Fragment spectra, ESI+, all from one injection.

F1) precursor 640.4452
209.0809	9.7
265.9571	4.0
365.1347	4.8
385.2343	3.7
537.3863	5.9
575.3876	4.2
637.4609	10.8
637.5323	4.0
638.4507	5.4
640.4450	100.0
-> Tentative composition C37H64NNaO4P+. A better scan would help confirm this. tR 8.3 min.

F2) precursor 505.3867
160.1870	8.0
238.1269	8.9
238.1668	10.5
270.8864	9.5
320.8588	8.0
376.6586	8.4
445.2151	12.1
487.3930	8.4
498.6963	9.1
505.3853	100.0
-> Tentative composition C31H53O5+. A better scan would help confirm this. tR 8.3 min.

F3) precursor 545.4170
260.9347	4.0
261.1461	100.0 <C14H22NaO3+>
262.1523	28.7
263.1477	8.3
289.1770	4.2 <C16H26NaO3+>
545.4176	55.5 <precursor>
-> Tentative composition C32H58NaO5+. tR 8.4 min.

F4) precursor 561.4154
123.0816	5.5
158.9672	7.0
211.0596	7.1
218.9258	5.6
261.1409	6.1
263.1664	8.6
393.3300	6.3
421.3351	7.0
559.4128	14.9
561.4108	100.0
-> Tentative composition C34H57O6+. A better scan would help confirm this. tR 8.5 min.

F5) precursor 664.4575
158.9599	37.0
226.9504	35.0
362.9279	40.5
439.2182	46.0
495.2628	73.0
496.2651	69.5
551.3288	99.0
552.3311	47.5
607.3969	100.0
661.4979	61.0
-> Tentative composition C42H64O4P+. The selected precursor is its M+1 isotope peak. tR 8.6 min.

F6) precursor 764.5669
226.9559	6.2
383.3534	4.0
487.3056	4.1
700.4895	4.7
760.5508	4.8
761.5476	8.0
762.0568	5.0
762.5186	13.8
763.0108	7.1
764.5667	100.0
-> Tentative composition C42H79NNaO9+. Another ion of the same compound would help confirm this. tR 8.6 min.

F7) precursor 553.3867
95.0804	5.5
121.0921	5.9
158.9647	6.3
263.1932	10.8
313.1794	100.0 <C20H25O3+>
314.1785	36.4
315.1744	6.6
471.3380	6.1
550.6259	5.7
553.3831	41.1 <precursor>
-> [M+Na]+ of C33H54O5; a weak lead is vitamin e succinate, Cc1c(C)c2c(c(C)c1OC(=O)CCC(=O)O)CCC(C)(CCCC(C)CCCC(C)CCCC(C)C)O2 or something close to it. Likely class: Prenol lipids. A better scan would help confirm this. tR 8.7 min.
Ranked candidates for C33H54O5 [M+Na]+: vitamin e succinate, Cc1c(C)c2c(c(C)c1OC(=O)CCC(=O)O)CCC(C)(CCCC(C)CCCC(C)CCCC(C)C)O2 (0.57) | CC(=O)Oc1c(C)c(C)c2c(c1C)CC(OC(C)=O)C(C)(CCCC(C)CCCC(C)CCCC(C)C)O2 (0.08) | COC(=O)CC(=O)Oc1c(C)c(C)c2c(c1C)CCC(C)(CCCC(C)CCCC(C)CCCC(C)C)O2 (0.05) | CC(=O)OCC(=O)Oc1c(C)c(C)c2c(c1C)CCC(C)(CCCC(C)CCCC(C)CCCC(C)C)O2 (0.04) | not listed (0.26)

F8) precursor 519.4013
119.0905	7.9
143.0845	9.2 <C11H11+>
154.9300	8.4
173.0802	8.7 <C8H13O4+>
184.0479	8.4
260.1679	7.9
263.1632	100.0 <C16H23O3+>
264.1644	14.9
347.2280	8.1
519.4073	15.7
-> Tentative composition C32H55O5+. A better scan would help confirm this. tR 8.7 min.

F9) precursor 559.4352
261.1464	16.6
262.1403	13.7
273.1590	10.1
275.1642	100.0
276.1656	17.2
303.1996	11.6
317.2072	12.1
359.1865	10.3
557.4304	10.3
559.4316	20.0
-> Tentative composition C35H59O5+. A better scan would help confirm this. tR 8.7 min.

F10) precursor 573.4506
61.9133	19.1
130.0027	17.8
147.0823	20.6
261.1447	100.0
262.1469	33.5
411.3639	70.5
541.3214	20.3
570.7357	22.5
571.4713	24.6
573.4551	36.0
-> Tentative composition C36H61O5+. A better scan would help confirm this. Much of the strong signal is not assigned to this ion. tR 8.9 min.

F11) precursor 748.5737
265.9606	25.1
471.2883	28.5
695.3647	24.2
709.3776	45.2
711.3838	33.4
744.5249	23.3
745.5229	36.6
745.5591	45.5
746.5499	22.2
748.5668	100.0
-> Tentative composition C42H79NNaO8+. Another ion of the same compound would help confirm this. Much of the strong signal is not assigned to this ion. tR 8.9 min.

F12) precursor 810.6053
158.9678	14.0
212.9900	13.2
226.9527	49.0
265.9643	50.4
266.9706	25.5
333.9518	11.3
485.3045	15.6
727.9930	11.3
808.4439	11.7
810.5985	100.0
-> Tentative composition C46H85NO8P+. A better scan would help confirm this. tR 9.0 min.

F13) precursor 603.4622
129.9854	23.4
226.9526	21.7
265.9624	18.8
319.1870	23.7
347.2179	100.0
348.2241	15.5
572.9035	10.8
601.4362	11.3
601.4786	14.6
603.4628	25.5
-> Tentative composition C37H63O6+. Much of the strong signal is not assigned to this ion. tR 9.2 min.

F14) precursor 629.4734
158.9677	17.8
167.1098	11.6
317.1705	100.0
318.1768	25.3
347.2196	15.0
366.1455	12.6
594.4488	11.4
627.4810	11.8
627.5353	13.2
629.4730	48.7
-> Tentative composition C39H65O6+. A better scan would help confirm this. Much of the strong signal is not assigned to this ion. tR 9.3 min.

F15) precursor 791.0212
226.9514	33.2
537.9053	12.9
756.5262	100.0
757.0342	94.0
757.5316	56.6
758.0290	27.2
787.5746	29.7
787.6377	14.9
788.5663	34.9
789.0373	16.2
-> Losses from the precursor: H2S to 757.0342. tR 9.3 min.

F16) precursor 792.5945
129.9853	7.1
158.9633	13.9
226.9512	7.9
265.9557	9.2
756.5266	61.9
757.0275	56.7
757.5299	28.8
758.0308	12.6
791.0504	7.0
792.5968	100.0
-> Tentative composition C44H83NNaO9+. Another ion of the same compound would help confirm this. Much of the strong signal is not assigned to this ion. tR 9.4 min.

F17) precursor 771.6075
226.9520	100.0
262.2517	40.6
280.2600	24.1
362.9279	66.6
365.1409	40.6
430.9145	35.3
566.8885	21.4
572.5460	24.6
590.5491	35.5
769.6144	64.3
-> Tentative composition C43H83N2O9+. Much of the strong signal is not assigned to this ion. tR 9.4 min.

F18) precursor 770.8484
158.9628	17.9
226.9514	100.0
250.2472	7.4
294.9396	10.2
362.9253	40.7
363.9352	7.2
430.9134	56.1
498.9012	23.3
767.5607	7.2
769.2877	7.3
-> Reads as salt cluster ion (C11H7O18F6Na10+). tR 9.5 min.

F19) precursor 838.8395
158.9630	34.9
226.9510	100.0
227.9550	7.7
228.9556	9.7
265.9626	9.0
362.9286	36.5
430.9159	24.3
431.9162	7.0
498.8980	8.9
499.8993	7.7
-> Reads as salt cluster ion (C12H8O20F6Na11+). A better scan would help confirm this. tR 9.5 min.

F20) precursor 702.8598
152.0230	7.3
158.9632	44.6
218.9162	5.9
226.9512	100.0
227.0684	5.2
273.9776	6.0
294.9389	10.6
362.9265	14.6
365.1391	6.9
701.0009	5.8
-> Reads as salt cluster ion (C7H14O21P2Na9+). tR 9.5 min.

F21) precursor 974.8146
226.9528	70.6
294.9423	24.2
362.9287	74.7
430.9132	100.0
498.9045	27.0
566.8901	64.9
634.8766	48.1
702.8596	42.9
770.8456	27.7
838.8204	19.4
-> Tentative composition C63H108NO6+. Much of the strong signal is not assigned to this ion. tR 9.6 min.

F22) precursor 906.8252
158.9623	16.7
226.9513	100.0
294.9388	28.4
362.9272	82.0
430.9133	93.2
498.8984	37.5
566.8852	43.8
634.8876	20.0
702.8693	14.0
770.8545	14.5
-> Reads as salt cluster ion (C13H13O26Na14+). tR 9.6 min.

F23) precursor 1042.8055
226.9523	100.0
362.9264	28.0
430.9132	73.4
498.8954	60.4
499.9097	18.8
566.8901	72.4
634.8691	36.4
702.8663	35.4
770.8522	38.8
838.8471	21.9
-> Tentative composition C64H109NNaO8+. Another ion of the same compound would help confirm this. Much of the strong signal is not assigned to this ion. tR 9.6 min.

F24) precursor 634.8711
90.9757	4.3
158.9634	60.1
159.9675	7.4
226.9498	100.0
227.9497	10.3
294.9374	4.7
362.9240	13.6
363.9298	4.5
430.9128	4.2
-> Reads as inorganic or metal-containing ion. tR 9.6 min.

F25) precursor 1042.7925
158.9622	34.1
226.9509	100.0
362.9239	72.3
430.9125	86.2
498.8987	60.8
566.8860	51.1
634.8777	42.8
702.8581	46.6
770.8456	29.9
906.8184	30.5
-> Reads as salt cluster ion (C12H19O31P2Na14+). tR 9.6 min.

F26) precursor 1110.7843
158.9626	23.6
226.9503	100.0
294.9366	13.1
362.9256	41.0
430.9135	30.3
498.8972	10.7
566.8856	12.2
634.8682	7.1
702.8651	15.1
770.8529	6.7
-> Reads as salt cluster ion (C16H12O28F6Na15+). tR 9.6 min.

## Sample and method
Species named by the depositors: Homo sapiens
MS platform: maXis
Preparation in this study: Swabs of laptop surface extracted and analysed by LC-MS/MS on a Bruker maXis instrument.
Study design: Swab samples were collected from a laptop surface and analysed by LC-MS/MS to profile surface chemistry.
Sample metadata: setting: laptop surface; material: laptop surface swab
Data set: laptop v3
Repository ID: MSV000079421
